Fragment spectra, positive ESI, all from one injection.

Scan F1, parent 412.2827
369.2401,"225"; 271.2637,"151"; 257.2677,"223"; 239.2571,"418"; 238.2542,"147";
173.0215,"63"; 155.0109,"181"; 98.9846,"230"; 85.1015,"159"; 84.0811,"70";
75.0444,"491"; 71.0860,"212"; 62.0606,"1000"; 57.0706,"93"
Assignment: Precursor loses C2H8NO4P to 271.2637. Main product ions: 98.9846 H4O4P+, 75.0444 C3H7O2+, 62.0606 C2H8NO+. Probably LPE O-14:0, C19H42NO6P, as [M+H]+. Confidence 0.74. RT 5.7 min.

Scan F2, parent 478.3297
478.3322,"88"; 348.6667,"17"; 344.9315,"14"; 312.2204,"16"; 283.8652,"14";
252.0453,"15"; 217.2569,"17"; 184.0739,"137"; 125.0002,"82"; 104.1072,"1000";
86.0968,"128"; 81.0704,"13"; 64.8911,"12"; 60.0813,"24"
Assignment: Fragments: 184.0739 C5H15NO4P+, 104.1072 C5H14NO+. Probably LPC O-16:2, C24H48NO6P, as [M+H]+. Confidence 0.80. RT 5.6 min.

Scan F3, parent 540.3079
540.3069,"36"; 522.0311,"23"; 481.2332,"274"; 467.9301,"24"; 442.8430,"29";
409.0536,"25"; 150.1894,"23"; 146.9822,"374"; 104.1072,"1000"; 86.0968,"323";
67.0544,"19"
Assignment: Precursor loses C3H9N to 481.2332. C26H48NNaO7P+; most likely C26H48NO7P as [M+Na]+. No structure assigned. Likely class: Glycerophospholipids. This scan alone may not settle the call. Confidence 0.85. RT 5.7 min.

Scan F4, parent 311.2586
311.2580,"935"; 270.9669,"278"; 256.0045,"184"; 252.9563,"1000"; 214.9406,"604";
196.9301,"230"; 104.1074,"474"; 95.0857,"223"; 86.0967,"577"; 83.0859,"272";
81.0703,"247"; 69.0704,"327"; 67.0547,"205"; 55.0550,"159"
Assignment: By mass alone: 104.1074 C5H14NO+, 86.0967 C5H12N+, 83.0859 C6H11+, 81.0703 C6H9+, 69.0704 C5H9+. Commonly read as 104.1074 (choline), 86.0967 (leucine or isoleucine immonium), though other structures fit. No confident formula. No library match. RT 5.8 min.

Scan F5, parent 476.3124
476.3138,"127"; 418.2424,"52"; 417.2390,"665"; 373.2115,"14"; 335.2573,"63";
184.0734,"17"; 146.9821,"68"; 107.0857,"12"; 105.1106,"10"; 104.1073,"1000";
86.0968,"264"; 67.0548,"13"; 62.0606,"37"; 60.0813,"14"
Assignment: Precursor loses C3H9N to 417.2390. Assigned ions: 417.2390 C19H39NaO6P+, 146.9821 C2H5NaO4P+, 104.1073 C5H14NO+, 86.0968 C5H12N+. Probably LPC O-14:0, C22H48NO6P, as [M+Na]+. Confidence 0.83. RT 5.7 min.

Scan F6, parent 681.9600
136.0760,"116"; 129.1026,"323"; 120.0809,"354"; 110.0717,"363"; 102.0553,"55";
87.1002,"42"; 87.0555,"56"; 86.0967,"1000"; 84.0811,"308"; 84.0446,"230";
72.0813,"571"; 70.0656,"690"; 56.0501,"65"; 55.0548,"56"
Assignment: By mass alone: 120.0809 C8H10N+, 110.0717 C5H8N3+, 86.0967 C5H12N+, 72.0813 C4H10N+, 70.0656 C4H8N+. Commonly read as 120.0809 (phenylalanine immonium), 110.0717 (histidine immonium), 86.0967 (leucine or isoleucine immonium), though other structures fit. No confident formula. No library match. RT 5.5 min.

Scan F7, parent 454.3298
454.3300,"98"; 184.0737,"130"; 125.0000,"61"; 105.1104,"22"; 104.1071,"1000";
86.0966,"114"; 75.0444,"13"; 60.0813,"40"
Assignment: Peaks explained: 184.0737 C5H15NO4P+, 104.1071 C5H14NO+. Probably LPC O-14:0, C22H48NO6P, as [M+H]+. Confidence 0.81. RT 5.8 min.

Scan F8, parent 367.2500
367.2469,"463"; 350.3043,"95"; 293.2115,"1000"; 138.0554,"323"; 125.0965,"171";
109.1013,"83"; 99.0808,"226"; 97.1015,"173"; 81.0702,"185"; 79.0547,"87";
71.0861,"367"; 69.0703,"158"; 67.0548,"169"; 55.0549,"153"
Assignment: Tentative composition C21H35O5+. This scan alone may not settle the call. Confidence 0.73. RT 5.6 min.

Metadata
Species: Mus musculus
Acquired on: Q Exactive
Method: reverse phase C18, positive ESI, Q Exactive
Material: stomach
Extract: methanol-water (1:1)
Dataset: ABX 3D Mouse Plates 1-16
